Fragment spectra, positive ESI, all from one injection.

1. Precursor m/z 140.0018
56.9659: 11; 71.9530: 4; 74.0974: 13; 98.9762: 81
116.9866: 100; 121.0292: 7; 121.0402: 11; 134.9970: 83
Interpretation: Likely inorganic or metal-containing ion. Estimated probability 0.80. Observed at 10.1 min.

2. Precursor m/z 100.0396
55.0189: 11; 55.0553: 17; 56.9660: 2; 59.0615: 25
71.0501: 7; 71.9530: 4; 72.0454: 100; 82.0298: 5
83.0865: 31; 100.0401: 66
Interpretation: Low-mass fragments fit 82.0298 C4H4NO+, 72.0454 C3H6NO+, 55.0189 C3H3O+. No confident formula. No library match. Observed at 10.3 min.

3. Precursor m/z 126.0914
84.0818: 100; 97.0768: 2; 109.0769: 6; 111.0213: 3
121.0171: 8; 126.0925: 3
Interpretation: Low-mass fragments fit 84.0818 C5H10N+. Possible markers: 84.0818 (lysine or pipecolate immonium). No confident formula. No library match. Observed at 10.1 min.

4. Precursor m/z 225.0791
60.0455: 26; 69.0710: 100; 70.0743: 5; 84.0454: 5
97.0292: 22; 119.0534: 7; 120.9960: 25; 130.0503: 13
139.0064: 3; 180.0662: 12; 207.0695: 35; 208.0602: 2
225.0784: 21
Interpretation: Low-mass fragments fit 84.0454 C4H6NO+, 69.0710 C5H9+, 60.0455 C2H6NO+. No confident formula. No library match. Observed at 10.3 min.

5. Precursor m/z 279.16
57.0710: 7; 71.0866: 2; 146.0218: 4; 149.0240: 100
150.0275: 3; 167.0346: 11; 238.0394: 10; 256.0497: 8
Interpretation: Low-mass fragments fit 57.0710 C4H9+. No confident formula. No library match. Observed at 10.0 min.

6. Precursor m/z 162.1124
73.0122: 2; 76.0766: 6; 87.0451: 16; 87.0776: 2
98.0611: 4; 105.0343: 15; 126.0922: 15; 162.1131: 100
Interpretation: Low-mass fragments fit 87.0451 C4H7O2+, 76.0766 C3H10NO+. No confident formula. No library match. Observed at 10.1 min.

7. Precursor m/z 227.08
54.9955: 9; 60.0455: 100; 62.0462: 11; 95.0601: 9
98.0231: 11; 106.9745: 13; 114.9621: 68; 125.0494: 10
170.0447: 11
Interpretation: Low-mass fragments fit 95.0601 C5H7N2+, 60.0455 C2H6NO+. No confident formula. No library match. Observed at 10.1 min.

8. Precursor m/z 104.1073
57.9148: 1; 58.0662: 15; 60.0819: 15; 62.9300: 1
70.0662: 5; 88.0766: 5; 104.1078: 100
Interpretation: Low-mass fragments fit 88.0766 C4H10NO+, 60.0819 C3H10N+, 58.0662 C3H8N+. No confident formula. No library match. Observed at 10.1 min.

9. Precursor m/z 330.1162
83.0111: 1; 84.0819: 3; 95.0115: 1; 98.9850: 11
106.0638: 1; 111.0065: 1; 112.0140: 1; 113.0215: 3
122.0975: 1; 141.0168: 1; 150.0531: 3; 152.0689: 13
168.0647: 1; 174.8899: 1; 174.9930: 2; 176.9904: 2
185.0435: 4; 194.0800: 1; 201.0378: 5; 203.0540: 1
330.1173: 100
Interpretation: Low-mass fragments fit 84.0819 C5H10N+. Possible markers: 84.0819 (lysine or pipecolate immonium). No confident formula. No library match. Observed at 10.1 min.

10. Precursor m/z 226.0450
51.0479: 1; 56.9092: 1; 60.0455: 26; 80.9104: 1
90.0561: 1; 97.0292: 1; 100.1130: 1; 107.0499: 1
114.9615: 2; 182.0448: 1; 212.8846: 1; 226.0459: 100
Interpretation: Low-mass fragments fit 90.0561 C3H8NO2+, 60.0455 C2H6NO+. No confident formula. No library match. Observed at 10.2 min.

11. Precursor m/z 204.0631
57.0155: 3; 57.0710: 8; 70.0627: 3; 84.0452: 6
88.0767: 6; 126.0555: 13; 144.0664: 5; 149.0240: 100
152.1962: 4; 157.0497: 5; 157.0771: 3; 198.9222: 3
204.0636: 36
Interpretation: Low-mass fragments fit 84.0452 C4H6NO+, 57.0710 C4H9+. No confident formula. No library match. Observed at 10.1 min.

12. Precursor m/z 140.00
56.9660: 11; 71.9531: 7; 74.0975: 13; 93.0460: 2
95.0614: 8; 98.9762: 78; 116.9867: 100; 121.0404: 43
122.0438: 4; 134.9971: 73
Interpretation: Likely inorganic or metal-containing ion. Estimated probability 0.80. Observed at 9.9 min.

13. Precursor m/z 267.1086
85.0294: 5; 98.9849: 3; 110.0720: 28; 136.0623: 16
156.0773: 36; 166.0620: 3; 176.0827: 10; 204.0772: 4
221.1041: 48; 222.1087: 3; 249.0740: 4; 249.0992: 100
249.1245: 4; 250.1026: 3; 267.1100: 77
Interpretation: Low-mass fragments fit 156.0773 C6H10N3O2+. No confident formula. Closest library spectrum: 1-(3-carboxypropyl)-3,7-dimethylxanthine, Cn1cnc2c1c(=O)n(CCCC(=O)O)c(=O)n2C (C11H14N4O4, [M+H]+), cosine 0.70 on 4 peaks; too weak to name it. Observed at 10.2 min.

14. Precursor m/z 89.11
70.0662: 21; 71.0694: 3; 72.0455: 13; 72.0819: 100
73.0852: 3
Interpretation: Low-mass fragments fit 72.0819 C4H10N+. No confident formula. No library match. Observed at 10.0 min.

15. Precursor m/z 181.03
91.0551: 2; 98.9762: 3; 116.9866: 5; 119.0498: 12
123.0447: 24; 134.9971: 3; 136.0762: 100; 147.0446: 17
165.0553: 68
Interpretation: Probably not a sample metabolite as such: calcium adduct ion, CaC9H10Na+. This scan alone may not settle the call. Estimated probability 0.93. Observed at 10.1 min.

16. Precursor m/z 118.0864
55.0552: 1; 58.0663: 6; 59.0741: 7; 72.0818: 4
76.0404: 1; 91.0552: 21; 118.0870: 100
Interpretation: Low-mass fragments fit 72.0818 C4H10N+, 58.0663 C3H8N+. No confident formula. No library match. Observed at 10.1 min.

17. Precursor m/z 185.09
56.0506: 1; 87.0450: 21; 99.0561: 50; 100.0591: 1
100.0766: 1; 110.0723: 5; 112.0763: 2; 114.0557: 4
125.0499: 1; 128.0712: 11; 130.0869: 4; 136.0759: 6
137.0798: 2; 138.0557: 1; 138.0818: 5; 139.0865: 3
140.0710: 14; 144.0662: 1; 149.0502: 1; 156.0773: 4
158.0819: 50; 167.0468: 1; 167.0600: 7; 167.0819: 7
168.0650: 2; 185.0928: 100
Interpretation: Low-mass fragments fit 156.0773 C6H10N3O2+, 87.0450 C4H7O2+. No confident formula. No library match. Observed at 10.2 min.

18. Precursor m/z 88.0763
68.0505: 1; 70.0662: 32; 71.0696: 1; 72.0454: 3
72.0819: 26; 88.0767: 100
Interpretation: Low-mass fragments fit 72.0819 C4H10N+, 72.0454 C3H6NO+, 70.0662 C4H8N+. Possible markers: 70.0662 (proline immonium). No confident formula. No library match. Observed at 10.0 min.

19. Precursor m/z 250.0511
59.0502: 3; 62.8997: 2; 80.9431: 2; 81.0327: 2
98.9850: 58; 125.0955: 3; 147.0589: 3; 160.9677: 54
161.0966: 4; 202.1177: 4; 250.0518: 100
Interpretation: Likely inorganic or metal-containing ion. Estimated probability 0.80. Observed at 10.0 min.

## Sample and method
Species: Mycobacterium_sp
MS platform: Q Exactive
Study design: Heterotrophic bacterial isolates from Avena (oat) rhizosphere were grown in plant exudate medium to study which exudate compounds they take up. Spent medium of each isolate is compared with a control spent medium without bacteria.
Preparation in this study: Spent medium analysed by LC-MS/MS on a Q Exactive in positive mode.
Material: spent medium
Method: Q Exactive, positive mode, LC-MS/MS
Treatment: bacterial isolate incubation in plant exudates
Strain: URHB0044
Study: Avena isolates exudates uptake
Tags: Avena, isolates, exudates, uptake
